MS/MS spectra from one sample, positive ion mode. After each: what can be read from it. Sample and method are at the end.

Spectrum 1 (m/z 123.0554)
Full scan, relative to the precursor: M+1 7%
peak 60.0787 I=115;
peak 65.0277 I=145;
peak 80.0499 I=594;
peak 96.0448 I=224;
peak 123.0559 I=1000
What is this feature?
Mass differences fit HCN to 96.0448, HNCO to 80.0499. Tentatively Isonicotinamide, NC(=O)c1ccncc1 or a related isomer (C6H6N2O, [M+H]+). Estimated probability 0.53. RT = 1129 s CE 35.
Possible structures for C6H6N2O [M+H]+ (probability): Nicotinamide, NC(=O)c1cccnc1, p=30%; Isonicotinamide, NC(=O)c1ccncc1, p=30%; other, p=40%

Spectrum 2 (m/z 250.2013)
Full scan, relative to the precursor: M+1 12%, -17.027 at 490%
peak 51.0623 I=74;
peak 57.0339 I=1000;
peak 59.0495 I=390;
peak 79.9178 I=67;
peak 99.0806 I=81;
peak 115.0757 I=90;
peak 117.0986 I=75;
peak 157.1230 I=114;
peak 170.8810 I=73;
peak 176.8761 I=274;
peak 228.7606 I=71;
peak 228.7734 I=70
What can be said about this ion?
Ion formula probably C12H28NO4+. Estimated probability 0.67. RT = 1129 s CE 35.
Possible structures for C12H24O4 [M+NH4]+ (probability): C=CCOCC(C)OCC(C)OCC(C)O, p=31%; 2-[2-(2-prop-2-enoxypropoxy)propoxy]propan-1-ol, C=CCOC(C)COC(C)COC(C)CO, p=5%; other, p=64%

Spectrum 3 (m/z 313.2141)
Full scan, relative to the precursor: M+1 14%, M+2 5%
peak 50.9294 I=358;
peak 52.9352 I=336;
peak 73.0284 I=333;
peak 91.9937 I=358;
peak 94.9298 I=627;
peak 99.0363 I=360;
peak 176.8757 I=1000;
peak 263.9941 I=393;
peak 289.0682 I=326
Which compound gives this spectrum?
Ion formula C16H34KO3+; adduct and structure open. This ion alone may not settle the call. Much of the strong signal is not assigned to this ion. RT = 1129 s CE 35.

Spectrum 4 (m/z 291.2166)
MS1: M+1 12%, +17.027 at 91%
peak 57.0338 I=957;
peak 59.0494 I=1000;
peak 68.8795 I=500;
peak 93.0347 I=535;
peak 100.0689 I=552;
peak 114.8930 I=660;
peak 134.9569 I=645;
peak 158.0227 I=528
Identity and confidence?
Assigned ions: 93.0347 C6H5O+, 59.0494 C3H7O+, 57.0338 C3H5O+. Ion formula probably C15H31O5+. Much of the strong signal is not assigned to this ion. RT = 1129 s CE 35.

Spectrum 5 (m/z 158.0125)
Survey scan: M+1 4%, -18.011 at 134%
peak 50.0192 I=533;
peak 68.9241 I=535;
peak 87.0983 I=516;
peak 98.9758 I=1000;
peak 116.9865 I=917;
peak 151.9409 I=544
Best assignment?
Likely inorganic or metal-containing ion. Estimated probability 0.65. RT = 1130 s CE 35.

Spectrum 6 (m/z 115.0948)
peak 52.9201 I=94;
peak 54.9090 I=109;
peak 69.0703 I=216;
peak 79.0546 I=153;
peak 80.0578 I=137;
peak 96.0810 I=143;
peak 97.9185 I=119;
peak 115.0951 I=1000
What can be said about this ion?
Mass differences fit H2O + NH3 to 80.0578. [M+H]+ of C6H11NO; best candidate, uncertain: Caprolactam, OC1=NCCCCC1. The selected precursor is its M+1 isotope peak. Estimated probability 0.68. The spectrum may be mixed. RT = 1131 s CE 35.

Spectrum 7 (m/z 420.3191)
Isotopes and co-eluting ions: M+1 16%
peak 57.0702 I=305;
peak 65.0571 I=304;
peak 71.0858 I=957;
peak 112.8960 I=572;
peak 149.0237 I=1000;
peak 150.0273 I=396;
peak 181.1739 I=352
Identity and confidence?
Tentatively Diisononyl phthalate, CC(C)CCCCCCOC(=O)c1ccccc1C(=O)OCCCCCCC(C)C or a related isomer (C26H42O4, [M+H]+). Likely class: Benzene and substituted derivatives. The selected precursor is its M+1 isotope peak. Estimated probability 0.54. RT = 1131 s CE 35.

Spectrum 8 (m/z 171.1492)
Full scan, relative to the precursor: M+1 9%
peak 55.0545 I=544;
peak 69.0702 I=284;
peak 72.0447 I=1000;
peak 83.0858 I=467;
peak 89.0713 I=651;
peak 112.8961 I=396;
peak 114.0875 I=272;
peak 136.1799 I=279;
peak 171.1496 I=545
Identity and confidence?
[M+H]+ of C9H18N2O; best candidate, uncertain: 3-Cyclohexyl-1,1-dimethylurea, CN(C)C(=O)NC1CCCCC1. Estimated probability 0.58. RT = 1131 s CE 35.
Possible structures for C9H18N2O [M+H]+ (probability): 3-Cyclohexyl-1,1-dimethylurea, CN(C)C(=O)NC1CCCCC1, p=58%; N,N,4,4,6-pentamethyl-5,6-dihydro-1,3-oxazin-2-amine, CC1CC(C)(C)N=C(N(C)C)O1, p=5%; other, p=37%

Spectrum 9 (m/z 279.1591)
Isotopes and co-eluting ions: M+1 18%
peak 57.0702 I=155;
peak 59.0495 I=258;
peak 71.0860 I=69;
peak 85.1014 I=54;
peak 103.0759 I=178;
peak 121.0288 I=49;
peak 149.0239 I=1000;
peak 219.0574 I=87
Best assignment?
Peaks explained: 149.0239 C8H5O3+, 103.0759 C5H11O2+, 59.0495 C3H7O+. Likely formula C16H22O4 ([M+H]+, ion C16H23O4+). Likely class: Benzene and substituted derivatives. Estimated probability 0.80. RT = 1132 s CE 35.
Possible structures for C16H22O4 [M+H]+ (probability): Dibutyl phthalate, CCCCOC(=O)c1ccccc1C(=O)OCCCC, p=30%; Octyl hydrogen phthalate, CCCCCCCCOC(=O)c1ccccc1C(=O)O, p=8%; Diisobutyl phthalate, CC(C)COC(=O)c1ccccc1C(=O)OCC(C)C, p=6%; other, p=56%

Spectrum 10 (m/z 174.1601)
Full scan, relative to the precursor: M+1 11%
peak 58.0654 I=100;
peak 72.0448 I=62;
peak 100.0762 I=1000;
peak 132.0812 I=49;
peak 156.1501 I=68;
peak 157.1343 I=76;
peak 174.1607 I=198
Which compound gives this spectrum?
[M+H]+ of C8H19N3O; best candidate, uncertain: N-[3-(3-aminopropylamino)propyl]acetamide, CC(=O)NCCCNCCCN. Likely class: Carboxylic acids and derivatives. Estimated probability 0.52. RT = 1132 s CE 35.
Possible structures for C8H19N3O [M+H]+ (probability): N-[3-(3-aminopropylamino)propyl]acetamide, CC(=O)NCCCNCCCN, p=52%; other, p=48%

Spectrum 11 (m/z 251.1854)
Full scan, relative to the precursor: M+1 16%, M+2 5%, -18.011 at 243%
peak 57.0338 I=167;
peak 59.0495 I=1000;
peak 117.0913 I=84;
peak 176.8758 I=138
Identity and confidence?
Main product ions: 59.0495 C3H7O+, 57.0338 C3H5O+. [M+H]+ of C12H26O5; best candidate, uncertain: Tetrapropylene glycol, CC(O)COC(C)COC(C)COC(C)CO. Estimated probability 0.53. RT = 1132 s CE 35.
Possible structures for C12H26O5 [M+H]+ (probability): Tetrapropylene glycol, CC(O)COC(C)COC(C)COC(C)CO, p=53%; CC(O)COC(C)COCC(C)OCC(C)O, p=6%; 1-[2-[2-(2-hydroxypropoxy)propoxy]propoxy]propan-2-ol, CC(O)COCC(C)OCC(C)OCC(C)O, p=5%; CC(O)COCC(C)OC(C)COCC(C)O, p=5%; 3-[3-[3-(3-hydroxypropoxy)propoxy]propoxy]propan-1-ol, OCCCOCCCOCCCOCCCO, p=5%; other, p=26%

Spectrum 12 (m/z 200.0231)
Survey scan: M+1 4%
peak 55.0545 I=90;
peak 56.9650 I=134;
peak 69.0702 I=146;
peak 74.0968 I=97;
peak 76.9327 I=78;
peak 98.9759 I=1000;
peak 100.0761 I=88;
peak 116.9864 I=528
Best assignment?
Likely inorganic or metal-containing ion. Estimated probability 0.80. RT = 1132 s CE 35.

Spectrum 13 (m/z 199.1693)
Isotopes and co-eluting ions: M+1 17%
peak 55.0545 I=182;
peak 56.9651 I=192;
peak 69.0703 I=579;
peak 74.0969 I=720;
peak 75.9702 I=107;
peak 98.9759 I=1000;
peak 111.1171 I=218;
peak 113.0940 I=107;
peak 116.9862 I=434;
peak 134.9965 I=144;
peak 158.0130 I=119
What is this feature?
Ion formula probably C12H23O2+. Much of the strong signal is not assigned to this ion. RT = 1133 s CE 35.

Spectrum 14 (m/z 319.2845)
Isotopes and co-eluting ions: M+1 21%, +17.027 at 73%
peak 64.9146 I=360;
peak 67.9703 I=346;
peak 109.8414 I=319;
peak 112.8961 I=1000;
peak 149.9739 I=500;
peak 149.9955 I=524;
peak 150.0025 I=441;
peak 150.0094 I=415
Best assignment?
Ion formula probably C18H39O4+. This ion alone may not settle the call. Much of the strong signal is not assigned to this ion. RT = 1133 s CE 35.

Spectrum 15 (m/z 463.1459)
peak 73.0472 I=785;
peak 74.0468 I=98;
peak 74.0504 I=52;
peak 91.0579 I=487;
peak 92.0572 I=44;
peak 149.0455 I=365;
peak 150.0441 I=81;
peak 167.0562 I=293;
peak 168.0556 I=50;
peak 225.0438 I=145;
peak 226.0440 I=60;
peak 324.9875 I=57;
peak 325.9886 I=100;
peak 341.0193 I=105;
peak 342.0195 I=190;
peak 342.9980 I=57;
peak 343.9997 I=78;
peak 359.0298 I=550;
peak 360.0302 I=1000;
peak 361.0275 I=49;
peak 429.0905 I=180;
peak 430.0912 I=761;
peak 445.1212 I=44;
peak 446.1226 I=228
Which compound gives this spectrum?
Likely siloxane background ion. Estimated probability 0.95. RT = 1134 s CE 35.

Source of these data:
Source: Vibrio cholerae
Instrument: Thermo Fusion Orbitrap
Method: hilic pos
Strain: N16961 background
Material: bacterial cells
Sample: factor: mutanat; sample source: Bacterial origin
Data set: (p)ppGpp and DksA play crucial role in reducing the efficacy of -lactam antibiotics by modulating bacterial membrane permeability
